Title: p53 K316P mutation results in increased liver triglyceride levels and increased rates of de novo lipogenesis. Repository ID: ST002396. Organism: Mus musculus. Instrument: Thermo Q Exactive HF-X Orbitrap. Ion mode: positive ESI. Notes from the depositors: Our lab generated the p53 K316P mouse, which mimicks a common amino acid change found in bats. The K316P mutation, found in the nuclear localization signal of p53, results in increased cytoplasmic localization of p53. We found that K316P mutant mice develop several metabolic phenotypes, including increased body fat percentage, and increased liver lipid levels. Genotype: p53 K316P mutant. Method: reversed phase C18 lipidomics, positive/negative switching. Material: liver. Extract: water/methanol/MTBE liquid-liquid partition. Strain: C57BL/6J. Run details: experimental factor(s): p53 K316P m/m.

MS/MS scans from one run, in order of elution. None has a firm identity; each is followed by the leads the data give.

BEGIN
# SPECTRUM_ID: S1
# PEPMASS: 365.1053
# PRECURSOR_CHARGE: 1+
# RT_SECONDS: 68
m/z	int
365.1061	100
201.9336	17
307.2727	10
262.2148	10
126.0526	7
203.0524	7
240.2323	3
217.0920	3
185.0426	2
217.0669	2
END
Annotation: Tentative composition C12H22NaO11+.

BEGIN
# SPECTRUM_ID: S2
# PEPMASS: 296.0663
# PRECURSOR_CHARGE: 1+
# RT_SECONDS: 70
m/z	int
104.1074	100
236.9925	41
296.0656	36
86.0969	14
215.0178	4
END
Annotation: Likely Glycero-3-phosphocholine, C[N+](C)(C)CCOP(=O)([O-])OCC(O)CO (C8H20NO6P, [M+K]+). Likely class: Glycerophospholipids. Estimated probability 0.87.
Candidates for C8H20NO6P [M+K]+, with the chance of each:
Glycero-3-phosphocholine, C[N+](C)(C)CCOP(=O)([O-])OCC(O)CO, p=0.87
not listed, p=0.13
Peak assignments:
86.0969: C5H12N+
104.1074: C5H14NO+ choline
236.9925: C5H11KO6P+ (piece *CCOP(=O)([O-])OCC(O)CO)
296.0656: precursor

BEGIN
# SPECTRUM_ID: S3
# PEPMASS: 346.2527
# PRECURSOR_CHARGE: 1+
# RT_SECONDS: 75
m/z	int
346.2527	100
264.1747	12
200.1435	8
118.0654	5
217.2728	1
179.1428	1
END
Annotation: Formula candidates: C25H32N+ (score 0.80, explains 82%). If C25H32N+: fragment formulas: 264.1747 C19H22N+, 200.1435 C14H18N+, 118.0654 C8H8N+.

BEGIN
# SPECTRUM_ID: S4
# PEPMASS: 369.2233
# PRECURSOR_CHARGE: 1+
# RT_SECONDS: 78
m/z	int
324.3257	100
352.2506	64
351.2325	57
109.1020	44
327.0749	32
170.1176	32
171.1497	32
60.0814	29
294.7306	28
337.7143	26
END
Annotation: Small ions: 109.1020 C8H13+, 60.0814 C3H10N+.

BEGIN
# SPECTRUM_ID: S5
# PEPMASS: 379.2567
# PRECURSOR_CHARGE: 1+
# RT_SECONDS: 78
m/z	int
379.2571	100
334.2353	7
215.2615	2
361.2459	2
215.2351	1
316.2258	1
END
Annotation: Precursor loses H2O to 361.2459, CH3NO to 334.2353.

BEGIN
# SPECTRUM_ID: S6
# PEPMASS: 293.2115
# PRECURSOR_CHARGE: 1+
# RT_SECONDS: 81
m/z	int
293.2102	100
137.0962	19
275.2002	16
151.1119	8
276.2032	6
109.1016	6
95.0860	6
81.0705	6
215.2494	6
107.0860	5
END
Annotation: Small ions: 109.1016 C8H13+, 107.0860 C8H11+, 95.0860 C7H11+, 81.0705 C6H9+.

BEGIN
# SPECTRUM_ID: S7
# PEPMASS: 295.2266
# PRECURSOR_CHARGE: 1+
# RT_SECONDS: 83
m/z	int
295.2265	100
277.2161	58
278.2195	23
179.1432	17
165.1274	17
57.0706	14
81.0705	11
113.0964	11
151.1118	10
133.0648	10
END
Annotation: Likely formula C18H30O3 ([M+H]+, ion C18H31O3+). Estimated probability 0.86.
Peak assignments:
57.0706: C4H9+
81.0705: C6H9+
113.0964: C7H13O+
133.0648: C9H9O+
151.1118: C10H15O+
165.1274: C11H17O+
179.1432: C12H19O+
277.2161: C18H29O2+ (loss of H2O)
295.2265: precursor

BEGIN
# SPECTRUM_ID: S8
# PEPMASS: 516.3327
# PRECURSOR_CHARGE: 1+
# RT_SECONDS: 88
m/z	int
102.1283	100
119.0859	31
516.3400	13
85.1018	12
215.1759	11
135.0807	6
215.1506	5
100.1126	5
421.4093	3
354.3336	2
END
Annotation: Small ions: 119.0859 C9H11+, 102.1283 C6H16N+, 85.1018 C6H13+.

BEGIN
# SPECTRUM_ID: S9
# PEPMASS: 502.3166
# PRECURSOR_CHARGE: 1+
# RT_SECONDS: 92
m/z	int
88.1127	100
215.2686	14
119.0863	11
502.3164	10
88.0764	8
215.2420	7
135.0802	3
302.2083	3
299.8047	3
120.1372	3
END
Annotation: Tentative composition C29H44NO6+. The call may need more than this one scan. Estimated probability 0.69.
Peak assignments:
119.0863: C9H11+
502.3164: precursor

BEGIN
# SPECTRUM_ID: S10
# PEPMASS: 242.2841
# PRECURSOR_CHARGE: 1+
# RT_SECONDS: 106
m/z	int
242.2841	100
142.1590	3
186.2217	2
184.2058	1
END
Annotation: [M]+ of C16H36N; probably Tetrabutylammonium, CCCC[N+](CCCC)(CCCC)CCCC or a near isomer. Likely class: Organonitrogen compounds. Estimated probability 0.88.
Candidates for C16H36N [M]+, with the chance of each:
Tetrabutylammonium, CCCC[N+](CCCC)(CCCC)CCCC, p=0.48
not listed, p=0.52
Peak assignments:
142.1590: C9H20N+
184.2058: C12H26N+ (loss of C4H10)
186.2217: C12H28N+ (loss of C4H8)
242.2841: precursor

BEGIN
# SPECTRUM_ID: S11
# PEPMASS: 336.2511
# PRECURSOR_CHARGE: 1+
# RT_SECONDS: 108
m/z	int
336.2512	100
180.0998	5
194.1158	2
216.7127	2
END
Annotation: The ion is C18H35NNaO3+. This ion alone may not settle the call. Estimated probability 0.98.
Peak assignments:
180.0998: C8H15NNaO2+
194.1158: C9H17NNaO2+
336.2512: precursor

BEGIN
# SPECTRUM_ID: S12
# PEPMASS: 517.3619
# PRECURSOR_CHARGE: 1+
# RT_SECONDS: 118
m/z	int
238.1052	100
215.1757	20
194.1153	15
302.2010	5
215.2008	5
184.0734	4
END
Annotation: Tentative composition C28H50N2NaO5+. This ion alone may not settle the call. Estimated probability 0.51.
Peak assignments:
194.1153: C9H17NNaO2+
215.1757: C11H23N2O2+
215.2008: C13H27O2+
238.1052: C10H17NNaO4+

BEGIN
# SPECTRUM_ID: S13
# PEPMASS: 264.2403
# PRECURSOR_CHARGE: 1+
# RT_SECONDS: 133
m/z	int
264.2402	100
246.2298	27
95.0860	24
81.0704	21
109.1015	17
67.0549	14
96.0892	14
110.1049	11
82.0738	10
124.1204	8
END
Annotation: The ion is C18H31O+. Likely class: Fatty Acyls. The selected precursor is its M+1 isotope peak. Estimated probability 0.98.

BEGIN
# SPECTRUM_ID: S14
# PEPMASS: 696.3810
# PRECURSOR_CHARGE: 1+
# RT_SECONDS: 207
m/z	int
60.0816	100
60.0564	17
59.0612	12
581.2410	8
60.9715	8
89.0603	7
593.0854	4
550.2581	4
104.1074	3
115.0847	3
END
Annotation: Small ions: 89.0603 C4H9O2+, 60.0816 C3H10N+, 59.0612 C2H7N2+.

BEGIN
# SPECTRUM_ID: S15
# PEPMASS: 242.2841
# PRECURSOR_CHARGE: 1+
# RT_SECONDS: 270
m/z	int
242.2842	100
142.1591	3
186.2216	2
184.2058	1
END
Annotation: [M]+ of C16H36N; probably Tetrabutylammonium, CCCC[N+](CCCC)(CCCC)CCCC or a near isomer. Likely class: Organonitrogen compounds. Estimated probability 0.88.
Candidates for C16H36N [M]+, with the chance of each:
Tetrabutylammonium, CCCC[N+](CCCC)(CCCC)CCCC, p=0.48
not listed, p=0.52
Peak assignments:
142.1591: C9H20N+
184.2058: C12H26N+ (loss of C4H10)
186.2216: C12H28N+ (loss of C4H8)
242.2842: precursor

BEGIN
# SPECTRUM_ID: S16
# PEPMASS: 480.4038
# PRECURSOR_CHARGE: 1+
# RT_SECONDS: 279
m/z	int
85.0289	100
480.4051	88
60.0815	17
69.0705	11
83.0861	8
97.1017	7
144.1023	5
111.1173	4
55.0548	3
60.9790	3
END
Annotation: The ion is C29H54NO4+. This scan alone may not settle the call. Estimated probability 0.95.
Peak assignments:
60.0815: C3H10N+
69.0705: C5H9+
83.0861: C6H11+
85.0289: C4H5O2+
97.1017: C7H13+
144.1023: C7H14NO2+
480.4051: precursor

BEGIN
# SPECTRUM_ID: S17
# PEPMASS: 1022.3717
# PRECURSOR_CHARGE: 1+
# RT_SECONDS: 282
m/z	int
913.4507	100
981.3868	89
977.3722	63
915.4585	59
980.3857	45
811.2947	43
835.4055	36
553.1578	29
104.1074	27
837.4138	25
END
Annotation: Small ions: 104.1074 C5H14NO+.

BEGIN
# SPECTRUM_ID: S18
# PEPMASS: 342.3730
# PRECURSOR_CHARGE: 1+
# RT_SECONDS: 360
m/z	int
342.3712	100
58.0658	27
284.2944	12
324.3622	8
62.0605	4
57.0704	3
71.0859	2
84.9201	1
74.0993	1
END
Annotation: Precursor loses H2O to 324.3622. Small ions: 71.0859 C5H11+, 62.0605 C2H8NO+, 58.0658 C3H8N+, 57.0704 C4H9+.

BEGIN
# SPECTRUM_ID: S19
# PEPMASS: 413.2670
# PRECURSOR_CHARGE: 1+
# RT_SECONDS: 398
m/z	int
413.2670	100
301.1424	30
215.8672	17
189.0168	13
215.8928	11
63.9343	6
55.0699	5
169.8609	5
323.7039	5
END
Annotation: [M+Na]+ of C24H38O4; a weak lead is Dioctyl Phthalate, CCCCCCCCOC(=O)c1ccccc1C(=O)OCCCCCCCC or something close to it.

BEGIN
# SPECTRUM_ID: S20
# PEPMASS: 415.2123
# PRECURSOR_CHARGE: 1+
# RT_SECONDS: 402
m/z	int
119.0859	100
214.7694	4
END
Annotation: Tentative composition C24H31O6+. Estimated probability 0.66.
Candidates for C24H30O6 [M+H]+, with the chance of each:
CCc1ccc(C2OC3COC(c4ccc(CC)cc4)OC3C(C(O)CO)O2)cc1, p=0.22
Dimethyldibenzylidene sorbitol, Cc1ccc(C2OC3COC(c4ccc(C)c(C)c4)OC3C(C(O)CO)O2)cc1C, p=0.06
not listed, p=0.72
Peak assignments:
119.0859: C9H11+

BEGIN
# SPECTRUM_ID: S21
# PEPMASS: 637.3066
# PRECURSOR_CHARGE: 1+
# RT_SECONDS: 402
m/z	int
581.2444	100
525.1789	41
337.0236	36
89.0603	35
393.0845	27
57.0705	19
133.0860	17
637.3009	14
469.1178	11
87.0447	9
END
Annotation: [M+H]+ of C33H50O8P2; best candidate, uncertain: CC(C)(C)c1ccc(OP2(=O)OCC3(CO2)COP(=O)(Oc2ccc(C(C)(C)C)cc2C(C)(C)C)OC3)c(C(C)(C)C)c1. Estimated probability 0.61.
Candidates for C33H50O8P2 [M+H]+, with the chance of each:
CC(C)(C)c1ccc(OP2(=O)OCC3(CO2)COP(=O)(Oc2ccc(C(C)(C)C)cc2C(C)(C)C)OC3)c(C(C)(C)C)c1, p=0.61
not listed, p=0.39
Peak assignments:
57.0705: C4H9+
87.0447: C4H7O2+
337.0236: C11H15O8P2+
469.1178: C21H27O8P2+
581.2444: C29H43O8P2+ (loss of C4H8)
637.3009: precursor

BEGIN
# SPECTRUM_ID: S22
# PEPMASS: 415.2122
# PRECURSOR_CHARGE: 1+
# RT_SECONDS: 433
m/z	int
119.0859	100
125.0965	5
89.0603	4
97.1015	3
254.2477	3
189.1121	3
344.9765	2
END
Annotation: Tentative composition C24H31O6+. Estimated probability 0.82.
Candidates, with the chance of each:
Schizandrin, COc1cc2c(c(OC)c1OC)-c1c(cc(OC)c(OC)c1OC)CC(C)(O)C(C)C2 as [M+H-H2O]+, p=0.34
Dimethyldibenzylidene sorbitol, Cc1ccc(C2OC3COC(c4ccc(C)c(C)c4)OC3C(C(O)CO)O2)cc1C as [M+H]+, p=0.12
CCc1ccc(C2OC3COC(c4ccc(CC)cc4)OC3C(C(O)CO)O2)cc1 as [M+H]+, p=0.04
not listed, p=0.50
Peak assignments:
119.0859: C9H11+
125.0965: C8H13O+

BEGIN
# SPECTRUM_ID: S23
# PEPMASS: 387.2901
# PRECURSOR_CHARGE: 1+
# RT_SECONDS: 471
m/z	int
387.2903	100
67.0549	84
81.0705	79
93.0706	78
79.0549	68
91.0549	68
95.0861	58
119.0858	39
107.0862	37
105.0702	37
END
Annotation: Tentatively the lipid MG 22:5 (C25H40O4, [M+H-H2O]+). Estimated probability 0.58.
Peak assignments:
67.0549: C5H7+
79.0549: C6H7+
81.0705: C6H9+
91.0549: C7H7+
93.0706: C7H9+
95.0861: C7H11+
105.0702: C8H9+
107.0862: C8H11+
119.0858: C9H11+
387.2903: precursor

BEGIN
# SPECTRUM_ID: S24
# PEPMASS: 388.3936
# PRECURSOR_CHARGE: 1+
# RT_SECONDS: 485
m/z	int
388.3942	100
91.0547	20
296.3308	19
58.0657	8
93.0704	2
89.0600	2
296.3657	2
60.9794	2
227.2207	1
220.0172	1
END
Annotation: Small ions: 93.0704 C7H9+, 91.0547 C7H7+, 89.0600 C4H9O2+, 58.0657 C3H8N+.

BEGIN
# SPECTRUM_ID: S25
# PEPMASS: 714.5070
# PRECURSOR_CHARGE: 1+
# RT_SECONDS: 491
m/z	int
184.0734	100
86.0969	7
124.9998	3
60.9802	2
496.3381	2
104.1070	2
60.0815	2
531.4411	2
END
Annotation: Tentative composition C39H73NO8P+. Likely class: Glycerophospholipids. Estimated probability 0.88.
Peak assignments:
86.0969: C5H12N+
184.0734: C5H15NO4P+

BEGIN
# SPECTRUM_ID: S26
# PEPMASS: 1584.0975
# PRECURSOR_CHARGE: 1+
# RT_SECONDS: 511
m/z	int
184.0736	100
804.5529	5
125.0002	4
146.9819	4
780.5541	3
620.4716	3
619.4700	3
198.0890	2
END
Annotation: Tentative composition C90H157N2O16P2+.
Peak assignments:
125.0002: C2H6O4P+
184.0736: C5H15NO4P+

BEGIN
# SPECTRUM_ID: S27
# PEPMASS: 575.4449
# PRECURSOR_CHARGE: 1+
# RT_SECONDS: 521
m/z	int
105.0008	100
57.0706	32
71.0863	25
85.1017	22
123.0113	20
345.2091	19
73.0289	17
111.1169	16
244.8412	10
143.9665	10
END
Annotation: Small ions: 111.1169 C8H15+, 85.1017 C6H13+, 73.0289 C3H5O2+, 71.0863 C5H11+, 57.0706 C4H9+.

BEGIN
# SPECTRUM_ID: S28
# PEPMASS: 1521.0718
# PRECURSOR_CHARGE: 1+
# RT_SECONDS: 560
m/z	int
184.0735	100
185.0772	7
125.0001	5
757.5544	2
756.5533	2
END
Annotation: Tentative composition C84H152N3O16P2+.
Peak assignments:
125.0001: C2H6O4P+
184.0735: C5H15NO4P+

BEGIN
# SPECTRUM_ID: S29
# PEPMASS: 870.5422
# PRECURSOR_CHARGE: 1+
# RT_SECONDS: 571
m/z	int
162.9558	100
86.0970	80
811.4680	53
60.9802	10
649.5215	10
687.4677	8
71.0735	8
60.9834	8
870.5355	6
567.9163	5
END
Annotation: Probably PC 40:7, C48H82NO8P, as [M+K]+. This ion alone may not settle the call. Estimated probability 0.78.
Peak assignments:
86.0970: C5H12N+
162.9558: C2H5KO4P+
811.4680: C45H73KO8P+ (loss of C3H9N)
870.5355: precursor

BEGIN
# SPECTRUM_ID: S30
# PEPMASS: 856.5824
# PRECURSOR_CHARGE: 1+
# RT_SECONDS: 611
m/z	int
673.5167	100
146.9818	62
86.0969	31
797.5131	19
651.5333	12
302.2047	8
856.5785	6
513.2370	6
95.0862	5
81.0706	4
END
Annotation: Likely formula C48H84NO8P ([M+Na]+, ion C48H84NNaO8P+). Likely class: Glycerophospholipids. Estimated probability 0.88.
Peak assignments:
86.0969: C5H12N+
95.0862: C7H11+
146.9818: C2H5NaO4P+
797.5131: C45H75NaO8P+ (loss of C3H9N)
856.5785: precursor

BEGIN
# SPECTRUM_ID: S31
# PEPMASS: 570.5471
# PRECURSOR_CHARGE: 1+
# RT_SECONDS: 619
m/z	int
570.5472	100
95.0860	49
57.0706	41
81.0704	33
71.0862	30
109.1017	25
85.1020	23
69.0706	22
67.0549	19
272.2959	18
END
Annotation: Formula candidates: C35H72NO4+ (score 0.89, explains 91%). If C35H72NO4+: peaks explained: 272.2959 C17H38NO+, 109.1017 C8H13+, 95.0860 C7H11+, 85.1020 C6H13+, 81.0704 C6H9+, 71.0862 C5H11+, 69.0706 C5H9+, 67.0549 C5H7+, 57.0706 C4H9+.

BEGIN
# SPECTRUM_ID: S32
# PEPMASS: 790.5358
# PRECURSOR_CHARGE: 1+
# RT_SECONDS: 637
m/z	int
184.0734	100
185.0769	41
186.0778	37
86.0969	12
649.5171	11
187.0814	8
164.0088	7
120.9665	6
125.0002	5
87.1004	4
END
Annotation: Tentative composition C43H78NNaO8P+. Estimated probability 0.77. The spectrum may be mixed.
Peak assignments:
86.0969: C5H12N+
164.0088: C2H8NNaO4P+
186.0778: C8H12NO4+
649.5171: C41H70NaO4+

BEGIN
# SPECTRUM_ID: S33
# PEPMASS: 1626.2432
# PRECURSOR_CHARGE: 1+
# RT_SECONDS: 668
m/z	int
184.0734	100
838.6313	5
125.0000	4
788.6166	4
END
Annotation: Tentatively the lipid PC 37:1 (C45H88NO8P, [2M+Na]+). This ion alone may not settle the call. Estimated probability 0.57.

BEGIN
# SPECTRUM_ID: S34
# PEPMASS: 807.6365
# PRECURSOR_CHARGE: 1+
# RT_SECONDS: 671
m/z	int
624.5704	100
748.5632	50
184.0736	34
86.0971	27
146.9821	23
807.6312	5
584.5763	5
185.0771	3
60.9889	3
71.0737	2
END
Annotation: Tentatively the lipid SM 40:2;O2 (C45H89N2O6P, [M+Na]+). Estimated probability 0.51.
Peak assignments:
86.0971: C5H12N+
146.9821: C2H5NaO4P+
624.5704: C40H75NNaO2+
748.5632: C42H80NNaO6P+ (loss of C3H9N)
807.6312: precursor
